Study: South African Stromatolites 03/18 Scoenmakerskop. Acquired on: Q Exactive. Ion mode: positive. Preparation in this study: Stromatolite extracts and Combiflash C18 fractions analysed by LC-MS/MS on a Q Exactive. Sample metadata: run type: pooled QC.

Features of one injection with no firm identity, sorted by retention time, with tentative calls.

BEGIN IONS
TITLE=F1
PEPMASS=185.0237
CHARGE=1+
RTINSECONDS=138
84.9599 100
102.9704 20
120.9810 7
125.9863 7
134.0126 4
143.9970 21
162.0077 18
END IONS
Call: Reads as calcium adduct ion (CaC5H9N2O3+). Confidence 0.93.

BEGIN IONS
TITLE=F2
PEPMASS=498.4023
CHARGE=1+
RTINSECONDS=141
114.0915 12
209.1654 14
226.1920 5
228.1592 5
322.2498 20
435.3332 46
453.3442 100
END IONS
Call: Neutral losses: C2H7N to 453.3442. Fragments with one fitting formula: 114.0915 C6H12NO+. No confident formula. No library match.

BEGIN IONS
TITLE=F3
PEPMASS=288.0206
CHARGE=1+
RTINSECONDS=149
92.0496 19 C6H6N+ (*c1ccc(N)cc1)
93.0529 20
108.0445 38 C6H6NO+
109.0479 37
110.0602 4 C6H8NO+
132.0137 4
156.0116 84 C6H6NO2S+ (*S(=O)(=O)c1ccc(N)cc1)
157.0152 100
158.0070 12
159.0105 13 C6H7O3S+
288.0208 40 C10H11ClN3O3S+ precursor
END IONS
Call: Likely Cc1onc(NS(=O)(=O)c2ccc(N)cc2)c1Cl (C10H10ClN3O3S, [M+H]+). Confidence 0.73.
Candidates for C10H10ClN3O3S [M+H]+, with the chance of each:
  Cc1onc(NS(=O)(=O)c2ccc(N)cc2)c1Cl 73%
  none of these 27%

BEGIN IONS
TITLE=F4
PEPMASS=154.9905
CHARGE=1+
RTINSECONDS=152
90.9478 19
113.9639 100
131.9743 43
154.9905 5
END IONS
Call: Reads as inorganic or metal-containing ion. Confidence 0.80.

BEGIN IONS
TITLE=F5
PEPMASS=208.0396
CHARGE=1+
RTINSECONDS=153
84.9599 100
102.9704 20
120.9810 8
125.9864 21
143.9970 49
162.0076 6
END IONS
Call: Reads as calcium adduct ion (CaC7H10N3O2+). Confidence 0.80.

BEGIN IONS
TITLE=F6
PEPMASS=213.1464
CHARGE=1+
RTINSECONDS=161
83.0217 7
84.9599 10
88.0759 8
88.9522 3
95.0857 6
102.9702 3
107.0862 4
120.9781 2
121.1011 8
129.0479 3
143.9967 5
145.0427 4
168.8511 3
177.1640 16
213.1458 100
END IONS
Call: No confident formula. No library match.

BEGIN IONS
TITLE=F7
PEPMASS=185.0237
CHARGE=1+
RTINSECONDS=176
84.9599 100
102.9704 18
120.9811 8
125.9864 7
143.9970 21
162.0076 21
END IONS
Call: Reads as calcium adduct ion (CaC5H9N2O3+). Confidence 0.93.

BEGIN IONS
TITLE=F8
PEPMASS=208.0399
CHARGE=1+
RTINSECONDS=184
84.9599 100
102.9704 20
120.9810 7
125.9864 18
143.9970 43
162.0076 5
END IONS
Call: Reads as calcium adduct ion (CaC7H10N3O2+). Confidence 0.80.
